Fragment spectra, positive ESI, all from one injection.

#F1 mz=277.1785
{"peak_list": [[81.0701, 75, "C6H9+ loss of C11H16O3"], [84.0808, 61], [91.0542, 209, "C7H7+ loss of C10H18O3"], [93.0699, 49, "C7H9+ loss of C10H16O3"], [95.0854, 79, "C7H11+ loss of C10H14O3"], [97.0649, 70, "C6H9O+ loss of C11H16O2"], [105.0699, 212, "C8H9+ loss of C9H16O3"], [109.0649, 154, "C7H9O+ loss of C10H16O2"], [109.1024, 46, "C8H13+ loss of C9H12O3"], [117.0700, 164, "C9H9+ loss of C8H16O3"], [121.1012, 225, "C9H13+ loss of C8H12O3"], [123.0805, 289, "C8H11O+ loss of C9H14O2"], [139.1122, 68, "C9H15O+ loss of C8H10O2"], [155.0857, 53], [165.0910, 1000, "C10H13O2+ loss of C7H12O"], [173.1351, 44], [191.0856, 73], [213.1640, 142, "C16H21+ loss of CH2O2 + H2O"], [231.1741, 416, "C16H23O+ loss of CH2O2"], [232.1775, 94], [233.1322, 283], [277.1791, 674, "C17H25O3+ precursor"]]}
Identity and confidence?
[M+H]+ of C17H24O3; best candidate, uncertain: 13-Keto-8(14)-Podocarpen-18-oic acid, CC1(C(=O)O)CCCC2(C)C3CCC(=O)C=C3CCC12. Estimated probability 0.60. Elutes at 4.0 min.
Possible structures for C17H24O3 [M+H]+ (probability): 13-Keto-8(14)-Podocarpen-18-oic acid, CC1(C(=O)O)CCCC2(C)C3CCC(=O)C=C3CCC12, p=60%; other, p=40%

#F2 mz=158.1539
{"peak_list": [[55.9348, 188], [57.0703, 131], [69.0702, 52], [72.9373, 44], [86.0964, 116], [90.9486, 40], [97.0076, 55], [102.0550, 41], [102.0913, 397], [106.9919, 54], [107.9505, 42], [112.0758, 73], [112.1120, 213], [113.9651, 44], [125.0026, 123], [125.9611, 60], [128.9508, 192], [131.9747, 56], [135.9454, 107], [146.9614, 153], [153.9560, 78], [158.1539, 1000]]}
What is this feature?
Likely formula C9H19NO ([M+H]+, ion C9H20NO+). Elutes at 4.1 min.

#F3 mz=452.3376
{"peak_list": [[81.0706, 291, "C6H9+"], [93.0708, 227, "C7H9+"], [95.0865, 265, "C7H11+"], [107.0867, 292, "C8H11+"], [109.1024, 297, "C8H13+"], [121.1025, 217], [126.0236, 406], [133.1031, 260], [135.1184, 234], [145.1031, 233], [147.1189, 263], [159.1168, 391, "C12H15+"], [173.1351, 236], [353.2473, 862, "C24H33O2+ loss of C2H13NO3"], [354.2532, 396], [355.2628, 515, "C24H35O2+ loss of C2H11NO3"], [371.2586, 1000, "C24H35O3+ loss of C2H11NO2"], [372.2596, 427], [389.2685, 777, "C24H37O4+ loss of C2H9NO"], [390.2786, 247, "C24H38O4+•"], [407.2773, 475, "C24H39O5+ loss of C2H7N"], [408.2903, 223, "C24H40O5+•"]]}
What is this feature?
Likely formula C26H42O5 ([M+NH4]+, ion C26H46NO5+). Estimated probability 0.77. Elutes at 4.1 min.
Possible structures for C26H42O5 [M+NH4]+ (probability): CCOC(=O)CCC(C)C1CCC2C3C(O)CC4CC(O)CCC4(C)C3CC(=O)C12C (in silico), p=10%; other, p=90%

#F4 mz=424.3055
{"peak_list": [[147.1168, 57, "C11H15+"], [159.1166, 68, "C12H15+"], [197.1327, 56, "C15H17+"], [199.1483, 65, "C15H19+"], [211.1481, 58, "C16H19+"], [213.1638, 115, "C16H21+"], [227.1428, 73, "C16H19O+ loss of C8H23NO4"], [229.1586, 71, "C16H21O+ loss of C8H21NO4"], [231.1741, 69, "C16H23O+ loss of C8H19NO4"], [245.1532, 58], [317.2256, 60], [325.2517, 95, "C23H33O+ loss of CH9NO4"], [335.2362, 178, "C24H31O+ loss of H11NO4"], [353.2472, 655, "C24H33O2+ loss of H9NO3"], [354.2506, 200], [355.2607, 63], [371.2578, 1000, "C24H35O3+ loss of 2 H2O + NH3"], [372.2612, 323], [373.2687, 62], [389.2682, 369, "C24H37O4+ loss of H2O + NH3"], [390.2720, 110], [407.2791, 145, "C24H39O5+ loss of NH3"]]}
What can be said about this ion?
[M+NH4]+ of C24H38O5; probably 3-alpha-7-beta-12-keto, CC(CCC(=O)O)C1CCC2C3C(O)CC4CC(O)CCC4(C)C3CC(=O)C12C or a near isomer. Class: Steroids and steroid derivatives. Estimated probability 0.84. Elutes at 4.1 min.
Possible structures for C24H38O5 [M+NH4]+ (probability): 3-alpha-7-beta-12-keto, CC(CCC(=O)O)C1CCC2C3C(O)CC4CC(O)CCC4(C)C3CC(=O)C12C, p=46%; CC(CCC(=O)O)C1CCC2C3C(=O)C(O)C4CC(O)CCC4(C)C3CCC12C, p=5%; 3alpha,12beta-Dihydroxy-11-oxo-5beta-cholan-24-oic Acid, CC(CCC(=O)O)C1CCC2C3CCC4CC(O)CCC4(C)C3C(=O)C(O)C12C, p=4%; CC(CCC(=O)O)C1CCC2C3OC(=O)CC4CC(O)CCC4(C)C3CCC12C, p=3%; CC(CCC(=O)O)C1CC(=O)C2C3CCC4CC(O)CCC4(C)C3CC(O)C12C, p=3%; other, p=39%

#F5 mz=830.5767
{"peak_list": [[147.1167, 41, "C11H15+"], [199.1481, 41, "C15H19+"], [213.1636, 89, "C16H21+"], [227.1428, 62, "C16H19O+"], [231.1739, 83, "C16H23O+"], [243.1374, 58, "C16H19O2+"], [245.1531, 68, "C16H21O2+"], [259.1684, 44, "C17H23O2+"], [271.1685, 41, "C18H23O2+"], [307.2408, 61, "C23H31+"], [313.2149, 44, "C21H29O2+"], [317.2255, 45, "C24H29+"], [325.2516, 145, "C23H33O+"], [335.2361, 127, "C24H31O+"], [353.2471, 729, "C24H33O2+"], [354.2505, 180], [371.2578, 1000, "C24H35O3+"], [372.2610, 261], [389.2682, 800, "C24H37O4+"], [390.2716, 209], [407.2789, 999, "C24H39O5+"], [408.2822, 258]]}
Which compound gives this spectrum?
[2M+NH4]+ of C24H38O5; probably 3-Dehydrocholic acid, CC(CCC(=O)O)C1CCC2C3C(O)CC4CC(=O)CCC4(C)C3CC(O)C12C or a near isomer. This ion alone may not settle the call. Estimated probability 0.77. Elutes at 4.1 min.

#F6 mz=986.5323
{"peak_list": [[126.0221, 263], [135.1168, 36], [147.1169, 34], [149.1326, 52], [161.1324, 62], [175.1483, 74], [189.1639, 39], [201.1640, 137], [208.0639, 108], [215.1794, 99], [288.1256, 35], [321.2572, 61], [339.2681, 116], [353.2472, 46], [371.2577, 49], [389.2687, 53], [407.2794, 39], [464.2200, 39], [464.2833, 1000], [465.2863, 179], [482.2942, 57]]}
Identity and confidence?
By mass alone: 161.1324 C12H17+, 149.1326 C11H17+. No confident formula. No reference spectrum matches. Elutes at 4.1 min.

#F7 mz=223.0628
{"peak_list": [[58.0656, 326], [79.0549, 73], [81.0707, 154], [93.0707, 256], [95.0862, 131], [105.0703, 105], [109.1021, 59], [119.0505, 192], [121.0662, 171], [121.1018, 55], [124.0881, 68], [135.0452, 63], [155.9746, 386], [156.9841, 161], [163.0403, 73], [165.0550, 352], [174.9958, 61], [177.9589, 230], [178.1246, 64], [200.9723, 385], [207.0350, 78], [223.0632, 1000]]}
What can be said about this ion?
Likely inorganic or metal-containing ion. This scan alone may not settle the call. Estimated probability 0.77. Elutes at 4.1 min.

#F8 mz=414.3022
{"peak_list": [[81.0699, 416, "C6H9+"], [95.0855, 314, "C7H11+"], [105.0699, 231, "C8H9+"], [107.0856, 287, "C8H11+"], [109.1012, 256, "C8H13+"], [119.0856, 247, "C9H11+"], [121.1013, 326, "C9H13+"], [131.0857, 188, "C10H11+"], [133.1012, 302, "C10H13+"], [135.1169, 268, "C10H15+"], [145.1013, 371, "C11H13+"], [147.1170, 410, "C11H15+"], [149.1330, 184, "C11H17+"], [159.1168, 780, "C12H15+"], [161.1346, 318], [173.1324, 261, "C13H17+"], [185.1331, 189, "C14H17+"], [199.1485, 192, "C15H19+"], [230.1207, 546], [337.2517, 234, "C24H33O+ loss of C2H7NO2"], [355.2631, 1000, "C24H35O2+ loss of C2H5NO"], [356.2663, 317]]}
Which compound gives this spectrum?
[M+H-2H2O]+ of C26H43NO5; a weak lead is Glycoursodeoxycholic acid, CC(CCC(=O)NCC(=O)O)C1CCC2C3C(O)CC4CC(O)CCC4(C)C3CCC12C or something close to it. Class: Steroids and steroid derivatives. Estimated probability 0.69. Elutes at 4.1 min.
Possible structures (probability): Glycoursodeoxycholic acid, CC(CCC(=O)NCC(=O)O)C1CCC2C3C(O)CC4CC(O)CCC4(C)C3CCC12C as [M+H-2H2O]+, p=20%; Glycohyodeoxycholic acid, CC(CCC(=O)NCC(=O)O)C1CCC2C3CC(O)C4CC(O)CCC4(C)C3CCC12C as [M+H-2H2O]+, p=8%; CC(CCC(=O)O)C1CCC2C3C(O)CC4CC(OC(=O)CN)CCC4(C)C3CCC12C as [M+H-2H2O]+, p=7%; CC(CCC(=O)NCC(=O)O)C1CCC2C3CC=C4CC(O)CCC4(C)C3CCC12C as [M+H-H2O]+, p=4%; other, p=61%

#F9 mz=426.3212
{"peak_list": [[81.0700, 73, "C6H9+"], [95.0854, 64, "C7H11+"], [105.0698, 88, "C8H9+"], [107.0855, 59, "C8H11+"], [119.0856, 54, "C9H11+"], [121.1012, 57, "C9H13+"], [133.1013, 87, "C10H13+"], [135.1169, 65, "C10H15+"], [145.1012, 86, "C11H13+"], [147.1168, 94, "C11H15+"], [159.1167, 239, "C12H15+"], [161.1324, 102, "C12H17+"], [173.1324, 72, "C13H17+"], [199.1483, 69, "C15H19+"], [213.1637, 80, "C16H21+"], [319.2414, 58], [337.2519, 145, "C24H33O+ loss of H11NO4"], [355.2629, 1000, "C24H35O2+ loss of H9NO3"], [356.2663, 321], [373.2734, 435, "C24H37O3+ loss of 2 H2O + NH3"], [374.2769, 146], [391.2838, 68, "C24H39O4+ loss of H2O + NH3"]]}
Which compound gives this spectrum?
Likely Muricholic acid, CC(CCC(=O)O)C1CCC2C3C(O)C(O)C4CC(O)CCC4(C)C3CCC12C (C24H40O5, [M+NH4]+). Class: Steroids and steroid derivatives. Estimated probability 0.73. Elutes at 4.1 min.
Possible structures for C24H40O5 [M+NH4]+ (probability): Muricholic acid, CC(CCC(=O)O)C1CCC2C3C(O)C(O)C4CC(O)CCC4(C)C3CCC12C, p=73%; CC(CCC(=O)O)C1CCC2C3C(O)CC4CC(O)CCC4(C)C3C(O)CC12C, p=5%; other, p=22%

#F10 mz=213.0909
{"peak_list": [[88.0757, 62], [91.0542, 106, "C7H7+ loss of C7H6O2"], [103.0542, 69, "C8H7+ loss of C6H6O2"], [107.0492, 383, "C7H7O+ loss of C7H6O"], [121.0286, 72, "C7H5O2+ loss of C7H8"], [135.0442, 1000, "C8H7O2+ loss of C6H6"], [136.0476, 101], [167.0855, 96, "C13H11+ loss of CH2O2"], [195.0799, 36], [213.0913, 803, "C14H13O2+ precursor"]]}
What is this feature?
[M+H]+ of C14H12O2; best candidate, uncertain: Pinosylvin, Oc1cc(O)cc(C=Cc2ccccc2)c1. Class: Stilbenes. Estimated probability 0.62. Elutes at 4.1 min.
Possible structures for C14H12O2 [M+H]+ (probability): Pinosylvin, Oc1cc(O)cc(C=Cc2ccccc2)c1, p=62%; 2-phenyl-2,3-dihydro-1-benzofuran-4-ol, Oc1cccc2c1CC(c1ccccc1)O2, p=4%; other, p=34%

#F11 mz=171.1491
{"peak_list": [[55.0547, 68, "C4H7+ loss of C5H12N2O"], [69.0707, 38, "C5H9+ loss of C4H10N2O"], [72.0446, 562, "C3H6NO+ loss of C6H13N"], [83.0857, 146, "C6H11+ loss of C3H8N2O"], [86.0973, 37, "C5H12N+ loss of C4H7NO"], [89.0709, 779, "C3H9N2O+ loss of C6H10"], [90.0748, 29], [122.0192, 95], [127.0766, 32], [130.9683, 38], [148.9773, 92], [150.0142, 135], [171.1492, 1000, "C9H19N2O+ precursor"]]}
Best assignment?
[M+H]+ of C9H18N2O; best candidate, uncertain: 3-Cyclohexyl-1,1-dimethylurea, CN(C)C(=O)NC1CCCCC1. Estimated probability 0.62. Elutes at 4.2 min.
Possible structures for C9H18N2O [M+H]+ (probability): 3-Cyclohexyl-1,1-dimethylurea, CN(C)C(=O)NC1CCCCC1, p=62%; other, p=38%

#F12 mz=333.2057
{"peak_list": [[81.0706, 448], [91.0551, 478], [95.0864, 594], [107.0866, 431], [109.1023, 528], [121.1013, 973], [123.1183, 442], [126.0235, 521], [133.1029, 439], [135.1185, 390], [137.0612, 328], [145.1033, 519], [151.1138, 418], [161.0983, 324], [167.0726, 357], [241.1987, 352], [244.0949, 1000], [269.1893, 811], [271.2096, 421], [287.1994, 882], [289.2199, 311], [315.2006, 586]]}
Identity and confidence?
Precursor loses CH2O2 to 287.1994, CH2O2 + H2O to 269.1893. By mass alone: 121.1013 C9H13+, 109.1023 C8H13+, 107.0866 C8H11+, 95.0864 C7H11+, 91.0551 C7H7+, 81.0706 C6H9+. No confident formula. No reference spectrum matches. Elutes at 4.2 min.

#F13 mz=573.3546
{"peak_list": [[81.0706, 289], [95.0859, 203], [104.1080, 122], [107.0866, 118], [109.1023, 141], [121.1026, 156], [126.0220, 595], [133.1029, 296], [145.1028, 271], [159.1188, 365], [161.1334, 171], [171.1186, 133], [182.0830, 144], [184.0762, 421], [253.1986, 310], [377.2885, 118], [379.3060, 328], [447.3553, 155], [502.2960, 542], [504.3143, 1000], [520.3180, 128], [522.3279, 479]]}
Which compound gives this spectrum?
By mass alone: 161.1334 C12H17+, 109.1023 C8H13+, 107.0866 C8H11+, 104.1080 C5H14NO+, 95.0859 C7H11+, 81.0706 C6H9+. No confident formula. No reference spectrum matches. Elutes at 4.2 min.

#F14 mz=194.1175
{"peak_list": [[57.0703, 161, "C4H9+ loss of C7H7NO2"], [58.0656, 171, "C3H8N+ loss of C8H8O2"], [67.0551, 37, "C5H7+ loss of C6H9NO2"], [81.0707, 57, "C6H9+ loss of C5H7NO2"], [93.0708, 43, "C7H9+ loss of C4H7NO2"], [94.0661, 36, "C6H8N+ loss of C5H8O2"], [105.0704, 18], [107.0865, 18], [113.9649, 49], [131.9759, 34], [135.0442, 550, "C8H7O2+ loss of C3H9N"], [135.1182, 19], [136.0496, 57], [138.0550, 81, "C7H8NO2+ loss of C4H8"], [139.0406, 41], [148.1142, 38], [149.0608, 17], [149.1344, 17], [149.9628, 29], [194.1178, 1000, "C11H16NO2+ precursor"]]}
What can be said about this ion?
Likely formula C11H15NO2 ([M+H]+, ion C11H16NO2+). Estimated probability 0.82. Elutes at 4.2 min.

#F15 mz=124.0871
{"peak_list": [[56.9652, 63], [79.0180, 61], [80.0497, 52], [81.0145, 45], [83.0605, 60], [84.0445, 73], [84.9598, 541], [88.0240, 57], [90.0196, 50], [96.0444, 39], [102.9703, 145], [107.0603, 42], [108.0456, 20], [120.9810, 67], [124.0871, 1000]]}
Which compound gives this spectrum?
Ion formula probably C6H10N3+. The call may need more than this one scan. Elutes at 4.2 min.

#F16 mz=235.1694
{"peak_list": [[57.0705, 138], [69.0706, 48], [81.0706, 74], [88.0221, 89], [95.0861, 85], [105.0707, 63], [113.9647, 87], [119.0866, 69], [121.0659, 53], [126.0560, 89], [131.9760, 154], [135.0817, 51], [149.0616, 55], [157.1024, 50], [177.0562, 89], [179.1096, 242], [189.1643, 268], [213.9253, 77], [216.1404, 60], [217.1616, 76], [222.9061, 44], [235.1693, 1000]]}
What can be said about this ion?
Ion formula C15H23O2+; adduct and structure open. Elutes at 4.2 min.

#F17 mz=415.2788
{"peak_list": [[81.0701, 827, "C6H9+"], [95.0854, 882, "C7H11+"], [99.0804, 739, "C6H11O+"], [105.0700, 618, "C8H9+"], [107.0857, 714, "C8H11+"], [109.1012, 808, "C8H13+"], [119.0858, 903, "C9H11+"], [121.1012, 649, "C9H13+"], [133.1013, 1000, "C10H13+"], [137.0963, 483, "C9H13O+"], [145.1017, 658, "C11H13+"], [147.1171, 821, "C11H15+"], [159.1168, 847, "C12H15+"], [161.1326, 551, "C12H17+"], [211.1481, 770, "C16H19+"], [247.1691, 738, "C16H23O2+ loss of C8H17NaO2"], [261.1856, 712, "C17H25O2+ loss of C7H15NaO2"], [361.2528, 676], [373.2729, 494], [379.2623, 846], [397.2793, 981], [397.3235, 550]]}
Which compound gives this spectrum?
Ion formula probably C24H40NaO4+. This scan alone may not settle the call. Estimated probability 0.75. Elutes at 4.3 min.

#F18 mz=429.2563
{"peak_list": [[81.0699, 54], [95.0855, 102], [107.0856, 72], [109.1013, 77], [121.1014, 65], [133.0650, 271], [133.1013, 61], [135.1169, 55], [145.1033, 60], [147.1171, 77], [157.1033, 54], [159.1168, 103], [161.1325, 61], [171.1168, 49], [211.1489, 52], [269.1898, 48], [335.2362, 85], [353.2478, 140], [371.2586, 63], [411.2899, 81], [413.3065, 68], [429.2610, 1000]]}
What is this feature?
By mass alone: 171.1168 C13H15+, 161.1325 C12H17+, 159.1168 C12H15+, 147.1171 C11H15+, 135.1169 C10H15+, 133.1013 C10H13+, 121.1014 C9H13+, 109.1013 C8H13+, 107.0856 C8H11+, 95.0855 C7H11+, 81.0699 C6H9+. No confident formula. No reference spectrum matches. Elutes at 4.3 min.

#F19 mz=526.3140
{"peak_list": [[59.0738, 35], [60.0816, 34], [72.0817, 63, "C4H10N+"], [81.0707, 32], [86.0964, 127, "C5H12N+"], [95.0864, 31], [104.1069, 897, "C5H14NO+"], [105.1105, 61], [109.1023, 36], [118.0862, 155, "C5H12NO2+"], [125.0013, 37], [184.0735, 1000, "C5H15NO4P+"], [185.0799, 62, "C9H13O4+"], [255.2141, 36], [424.2089, 85, "C18H35NO8P+ loss of C6H14O"], [492.3118, 47]]}
What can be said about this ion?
Tentatively the lipid PC 16:0;O (C24H48NO9P, [M+H]+). Estimated probability 0.91. Elutes at 4.3 min.

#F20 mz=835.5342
{"peak_list": [[147.1168, 45, "C11H15+"], [159.1167, 46, "C12H15+"], [161.1323, 43, "C12H17+"], [213.1638, 36], [231.1740, 42, "C16H23O+"], [245.1531, 34], [247.1690, 65, "C16H23O2+"], [261.1845, 38], [337.2516, 42], [355.2628, 510], [356.2662, 221], [357.2698, 35], [373.2734, 1000], [374.2769, 446], [375.2801, 75], [391.2835, 49], [426.3215, 57], [429.2614, 96], [431.2766, 108]]}
What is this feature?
Ion formula probably C48H76NaO10+. This ion alone may not settle the call. Estimated probability 0.55. Elutes at 4.3 min.

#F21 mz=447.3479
{"peak_list": [[60.0447, 335], [81.0700, 572, "C6H9+"], [95.0857, 492, "C7H11+"], [105.0710, 323, "C8H9+"], [107.0855, 508, "C8H11+"], [109.1013, 425, "C8H13+"], [119.0870, 322], [133.1015, 432, "C10H13+"], [135.1172, 338, "C10H15+"], [137.0462, 454], [145.1012, 339, "C11H13+"], [147.1173, 509, "C11H15+"], [159.1169, 567, "C12H15+"], [161.1324, 354, "C12H17+"], [353.2475, 513], [355.2633, 710], [371.2600, 334], [373.2732, 367, "C24H37O3+ loss of C4H10O"], [389.2705, 453, "C24H37O4+ loss of C4H10"], [395.2950, 651, "C27H39O2+ loss of CH8O2"], [413.3047, 1000, "C27H41O3+ loss of CH6O"], [445.2266, 443]]}
Identity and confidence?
Ion formula probably C28H47O4+. This scan alone may not settle the call. Estimated probability 0.88. Elutes at 4.3 min.

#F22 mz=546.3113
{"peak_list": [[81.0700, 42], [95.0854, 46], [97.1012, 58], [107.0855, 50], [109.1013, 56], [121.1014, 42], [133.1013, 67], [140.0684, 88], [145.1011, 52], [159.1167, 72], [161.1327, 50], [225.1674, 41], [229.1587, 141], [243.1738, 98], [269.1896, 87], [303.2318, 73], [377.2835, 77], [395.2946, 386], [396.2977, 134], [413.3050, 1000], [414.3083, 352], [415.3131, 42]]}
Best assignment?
Ion formula probably C27H48NO8S+. Elutes at 4.4 min.

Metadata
Sample origin: Mus musculus
MS platform: Q-Exactive
Preparation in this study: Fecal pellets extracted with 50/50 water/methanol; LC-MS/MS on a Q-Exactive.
Sample metadata: cage: 4; dose: 8 weeks; setting: On counter; genotype: LDLR knockout; medium: high-fat diet; treatment: room air control; time: collection 11; extract: 50/50 water/methanol; latitude and longitude as deposited: 32.84 N, 117.26 W; material: feces
Dataset: Mouse Fecal Metabolites
